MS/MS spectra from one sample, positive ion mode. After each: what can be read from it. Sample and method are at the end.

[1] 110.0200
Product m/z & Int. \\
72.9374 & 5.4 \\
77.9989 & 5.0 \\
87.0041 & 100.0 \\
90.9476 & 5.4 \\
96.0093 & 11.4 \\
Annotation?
Likely magnesium adduct ion: MgC2H4N3O+. Estimated probability 0.92. RT 14.5 min.

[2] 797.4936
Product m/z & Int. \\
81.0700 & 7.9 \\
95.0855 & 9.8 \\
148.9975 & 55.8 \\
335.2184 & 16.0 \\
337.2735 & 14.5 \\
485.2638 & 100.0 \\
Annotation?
Small ions: 95.0855 C7H11+, 81.0700 C6H9+. RT 14.3 min.

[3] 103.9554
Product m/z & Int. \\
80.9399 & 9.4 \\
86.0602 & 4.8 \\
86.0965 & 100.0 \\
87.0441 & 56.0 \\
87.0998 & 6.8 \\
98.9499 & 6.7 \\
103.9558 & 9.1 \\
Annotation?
No confident match or formula. RT 14.4 min.

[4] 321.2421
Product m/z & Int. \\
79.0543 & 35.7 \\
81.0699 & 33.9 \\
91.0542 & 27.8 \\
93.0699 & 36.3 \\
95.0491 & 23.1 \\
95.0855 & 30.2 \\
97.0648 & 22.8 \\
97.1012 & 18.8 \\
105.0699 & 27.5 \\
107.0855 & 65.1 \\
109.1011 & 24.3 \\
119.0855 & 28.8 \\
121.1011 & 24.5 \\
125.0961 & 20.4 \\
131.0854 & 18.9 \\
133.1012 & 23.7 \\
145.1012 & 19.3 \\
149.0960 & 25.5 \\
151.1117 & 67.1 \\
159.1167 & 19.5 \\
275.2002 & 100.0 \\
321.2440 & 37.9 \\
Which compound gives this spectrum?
A weak lead: FA 18:4;O ethyl ester, C20H32O3, [M+H]+. Estimated probability 0.69. RT 14.0 min.
Fragment ions: 79.0543 C6H7+; 81.0699 C6H9+; 91.0542 C7H7+; 93.0699 C7H9+; 95.0491 C6H7O+; 95.0855 C7H11+; 97.0648 C6H9O+; 97.1012 C7H13+; 105.0699 C8H9+; 107.0855 C8H11+; 109.1011 C8H13+; 119.0855 C9H11+; 121.1011 C9H13+; 125.0961 C8H13O+; 131.0854 C10H11+; 133.1012 C10H13+; 145.1012 C11H13+; 149.0960 C10H13O+; 151.1117 C10H15O+; 159.1167 C12H15+; 275.2002 C18H27O2+; 321.2440 precursor

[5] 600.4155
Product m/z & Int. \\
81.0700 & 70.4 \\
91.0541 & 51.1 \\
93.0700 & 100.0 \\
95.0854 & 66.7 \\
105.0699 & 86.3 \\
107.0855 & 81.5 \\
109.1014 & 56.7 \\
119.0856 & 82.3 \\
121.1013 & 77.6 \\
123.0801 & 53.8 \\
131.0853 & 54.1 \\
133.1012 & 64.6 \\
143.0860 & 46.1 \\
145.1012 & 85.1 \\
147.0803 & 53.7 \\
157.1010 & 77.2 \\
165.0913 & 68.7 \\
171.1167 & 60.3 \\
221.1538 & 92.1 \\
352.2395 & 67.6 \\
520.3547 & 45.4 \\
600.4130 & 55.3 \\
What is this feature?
Tentative composition C40H55O4+. Likely class: Prenol lipids. The selected precursor is its M+1 isotope peak. Estimated probability 0.88. RT 14.2 min.

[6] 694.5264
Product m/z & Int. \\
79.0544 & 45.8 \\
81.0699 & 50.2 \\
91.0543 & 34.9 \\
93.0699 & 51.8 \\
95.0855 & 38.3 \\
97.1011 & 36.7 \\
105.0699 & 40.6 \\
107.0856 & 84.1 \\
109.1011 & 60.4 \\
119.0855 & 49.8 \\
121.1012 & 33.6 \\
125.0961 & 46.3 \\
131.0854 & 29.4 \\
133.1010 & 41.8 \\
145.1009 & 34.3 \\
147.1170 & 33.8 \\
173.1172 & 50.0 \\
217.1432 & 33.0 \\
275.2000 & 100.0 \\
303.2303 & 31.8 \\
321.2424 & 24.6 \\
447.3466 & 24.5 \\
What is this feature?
Tentative composition C40H72NO8+. This scan alone may not settle the call. Estimated probability 0.72. RT 14.3 min.
Fragment ions: 79.0544 C6H7+; 81.0699 C6H9+; 91.0543 C7H7+; 93.0699 C7H9+; 95.0855 C7H11+; 97.1011 C7H13+; 105.0699 C8H9+; 107.0856 C8H11+; 109.1011 C8H13+; 119.0855 C9H11+; 121.1012 C9H13+; 125.0961 C8H13O+; 131.0854 C10H11+; 133.1010 C10H13+; 145.1009 C11H13+; 147.1170 C11H15+; 173.1172 C9H17O3+; 217.1432 C11H21O4+; 275.2000 C18H27O2+; 321.2424 C20H33O3+; 447.3466 C28H47O4+

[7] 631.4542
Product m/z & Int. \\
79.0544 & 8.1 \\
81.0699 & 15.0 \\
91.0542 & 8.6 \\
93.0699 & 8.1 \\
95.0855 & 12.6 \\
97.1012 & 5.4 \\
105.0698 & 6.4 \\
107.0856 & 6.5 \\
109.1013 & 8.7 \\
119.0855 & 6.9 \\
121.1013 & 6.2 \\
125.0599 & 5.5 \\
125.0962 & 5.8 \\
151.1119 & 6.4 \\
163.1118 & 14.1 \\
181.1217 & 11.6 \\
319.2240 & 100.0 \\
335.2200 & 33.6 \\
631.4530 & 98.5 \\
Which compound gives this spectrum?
Ion C36H64NaO7+, likely [M+Na]+ of C36H64O7; structure open. Estimated probability 0.90. RT 14.2 min.
Fragment ions: 79.0544 C6H7+; 81.0699 C6H9+; 91.0542 C7H7+; 93.0699 C7H9+; 95.0855 C7H11+; 97.1012 C7H13+; 105.0698 C8H9+; 107.0856 C8H11+; 109.1013 C8H13+; 119.0855 C9H11+; 121.1013 C9H13+; 125.0599 C7H9O2+; 125.0962 C8H13O+; 151.1119 C10H15O+; 163.1118 C11H15O+; 181.1217 C11H17O2+; 319.2240 C18H32NaO3+; 335.2200 C18H32NaO4+; 631.4530 precursor

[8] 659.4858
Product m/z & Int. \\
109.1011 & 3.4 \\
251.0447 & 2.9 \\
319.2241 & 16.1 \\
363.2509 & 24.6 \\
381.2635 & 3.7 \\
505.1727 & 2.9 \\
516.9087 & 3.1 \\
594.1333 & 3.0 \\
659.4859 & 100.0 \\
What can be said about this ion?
Small ions: 109.1011 C8H13+. Tentative formulas, best first: C38H68NaO7+, score 0.23. RT 14.7 min.

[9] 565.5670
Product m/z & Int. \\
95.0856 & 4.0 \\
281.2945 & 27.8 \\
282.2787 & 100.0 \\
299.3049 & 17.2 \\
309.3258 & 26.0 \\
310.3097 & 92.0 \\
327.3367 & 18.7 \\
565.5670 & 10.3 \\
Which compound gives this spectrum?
Likely N-[2-(hexadecanoylamino)ethyl]octadecanamide, CCCCCCCCCCCCCCCCCC(=O)NCCNC(=O)CCCCCCCCCCCCCCC or a close isomer (C36H72N2O2, [M+H]+). Likely class: Fatty Acyls. Estimated probability 0.73. RT 14.1 min.
Fragment ions: 95.0856 C7H11+; 281.2945 C18H37N2+; 282.2787 C18H36NO+; 299.3049 C18H39N2O+; 309.3258 C20H41N2+; 310.3097 C20H40NO+; 327.3367 C20H43N2O+; 565.5670 precursor
Structure candidates for C36H72N2O2 [M+H]+, most likely first: N-[2-(hexadecanoylamino)ethyl]octadecanamide, CCCCCCCCCCCCCCCCCC(=O)NCCNC(=O)CCCCCCCCCCCCCCC (0.73); other (0.27)

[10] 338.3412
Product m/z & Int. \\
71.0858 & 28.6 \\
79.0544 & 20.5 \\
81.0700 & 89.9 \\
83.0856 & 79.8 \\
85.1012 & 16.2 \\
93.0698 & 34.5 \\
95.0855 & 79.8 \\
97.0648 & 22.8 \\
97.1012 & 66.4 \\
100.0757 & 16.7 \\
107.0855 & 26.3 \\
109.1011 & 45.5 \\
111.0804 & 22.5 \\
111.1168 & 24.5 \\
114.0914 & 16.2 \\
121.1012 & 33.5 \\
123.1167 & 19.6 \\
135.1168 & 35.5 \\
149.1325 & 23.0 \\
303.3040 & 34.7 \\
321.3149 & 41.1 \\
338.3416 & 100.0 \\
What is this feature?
Ion C22H44NO+, likely [M+H]+ of C22H43NO; structure open. Likely class: Fatty Acyls. Estimated probability 0.96. RT 14.3 min.
Fragment ions: 71.0858 C5H11+; 79.0544 C6H7+; 81.0700 C6H9+; 83.0856 C6H11+; 85.1012 C6H13+; 93.0698 C7H9+; 95.0855 C7H11+; 97.0648 C6H9O+; 97.1012 C7H13+; 100.0757 C5H10NO+; 107.0855 C8H11+; 109.1011 C8H13+; 111.0804 C7H11O+; 111.1168 C8H15+; 114.0914 C6H12NO+; 121.1012 C9H13+; 123.1167 C9H15+; 135.1168 C10H15+; 149.1325 C11H17+; 303.3040 C22H39+; 321.3149 C22H41O+; 338.3416 precursor

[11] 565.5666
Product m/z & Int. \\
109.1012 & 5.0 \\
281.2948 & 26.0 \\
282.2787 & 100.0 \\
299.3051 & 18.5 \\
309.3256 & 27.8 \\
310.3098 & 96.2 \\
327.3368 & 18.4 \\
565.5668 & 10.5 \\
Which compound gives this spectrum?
Likely N-[2-(hexadecanoylamino)ethyl]octadecanamide, CCCCCCCCCCCCCCCCCC(=O)NCCNC(=O)CCCCCCCCCCCCCCC or a close isomer (C36H72N2O2, [M+H]+). Likely class: Fatty Acyls. Estimated probability 0.73. RT 14.3 min.
Fragment ions: 109.1012 C8H13+; 281.2948 C18H37N2+; 282.2787 C18H36NO+; 299.3051 C18H39N2O+; 309.3256 C20H41N2+; 310.3098 C20H40NO+; 327.3368 C20H43N2O+; 565.5668 precursor
Structure candidates for C36H72N2O2 [M+H]+, most likely first: N-[2-(hexadecanoylamino)ethyl]octadecanamide, CCCCCCCCCCCCCCCCCC(=O)NCCNC(=O)CCCCCCCCCCCCCCC (0.73); other (0.27)

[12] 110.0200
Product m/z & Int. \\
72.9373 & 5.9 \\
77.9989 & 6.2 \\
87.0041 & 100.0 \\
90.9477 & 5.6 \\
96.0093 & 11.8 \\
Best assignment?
Likely magnesium adduct ion: MgC2H4N3O+. Estimated probability 0.92. RT 14.3 min.

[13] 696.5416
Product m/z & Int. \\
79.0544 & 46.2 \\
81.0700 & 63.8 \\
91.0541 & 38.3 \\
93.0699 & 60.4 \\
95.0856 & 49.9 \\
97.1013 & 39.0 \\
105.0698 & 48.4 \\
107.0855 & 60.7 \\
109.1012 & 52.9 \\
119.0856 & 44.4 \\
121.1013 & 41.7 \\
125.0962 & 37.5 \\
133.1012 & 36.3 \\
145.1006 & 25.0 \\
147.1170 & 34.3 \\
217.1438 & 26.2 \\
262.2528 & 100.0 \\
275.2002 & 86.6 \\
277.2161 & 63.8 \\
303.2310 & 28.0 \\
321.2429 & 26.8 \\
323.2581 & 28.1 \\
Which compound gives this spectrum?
Tentative composition C40H74NO8+. This scan alone may not settle the call. Estimated probability 0.81. RT 14.4 min.
Fragment ions: 79.0544 C6H7+; 81.0700 C6H9+; 91.0541 C7H7+; 93.0699 C7H9+; 95.0856 C7H11+; 97.1013 C7H13+; 105.0698 C8H9+; 107.0855 C8H11+; 109.1012 C8H13+; 119.0856 C9H11+; 121.1013 C9H13+; 125.0962 C8H13O+; 133.1012 C10H13+; 145.1006 C11H13+; 147.1170 C11H15+; 217.1438 C11H21O4+; 262.2528 C18H32N+; 275.2002 C18H27O2+; 277.2161 C18H29O2+; 303.2310 C20H31O2+; 321.2429 C20H33O3+; 323.2581 C20H35O3+

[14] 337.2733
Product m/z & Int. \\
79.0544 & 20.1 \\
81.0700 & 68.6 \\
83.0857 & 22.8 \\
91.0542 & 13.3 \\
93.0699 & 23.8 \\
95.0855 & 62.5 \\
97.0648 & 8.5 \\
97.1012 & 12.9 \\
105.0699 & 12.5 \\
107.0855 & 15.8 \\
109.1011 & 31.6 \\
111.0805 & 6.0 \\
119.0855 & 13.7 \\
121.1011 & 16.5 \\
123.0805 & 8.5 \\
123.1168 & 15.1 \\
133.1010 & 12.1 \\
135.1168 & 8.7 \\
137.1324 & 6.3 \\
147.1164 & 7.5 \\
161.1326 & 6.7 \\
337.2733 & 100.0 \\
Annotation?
A weak lead: MG 18:2, C21H38O4, [M+H-H2O]+. Estimated probability 0.58. RT 14.1 min.
Fragment ions: 79.0544 C6H7+; 81.0700 C6H9+; 83.0857 C6H11+; 91.0542 C7H7+; 93.0699 C7H9+; 95.0855 C7H11+; 97.0648 C6H9O+; 97.1012 C7H13+; 105.0699 C8H9+; 107.0855 C8H11+; 109.1011 C8H13+; 111.0805 C7H11O+; 119.0855 C9H11+; 121.1011 C9H13+; 123.0805 C8H11O+; 123.1168 C9H15+; 133.1010 C10H13+; 135.1168 C10H15+; 137.1324 C10H17+; 147.1164 C11H15+; 161.1326 C12H17+; 337.2733 precursor

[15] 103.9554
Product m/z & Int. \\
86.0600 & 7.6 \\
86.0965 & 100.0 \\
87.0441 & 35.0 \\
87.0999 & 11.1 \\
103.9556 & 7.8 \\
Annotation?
Not annotated. RT 14.0 min.

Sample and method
Species: Solanum lycopersicum
Acquired on: Q Exactive
Preparation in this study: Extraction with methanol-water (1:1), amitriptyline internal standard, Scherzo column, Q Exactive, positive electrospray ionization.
Material: Seedling
Extract: methanol-water (1:1)
Method: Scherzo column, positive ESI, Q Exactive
Time: 24h
Study: Tomato Endophyte Positive Mode
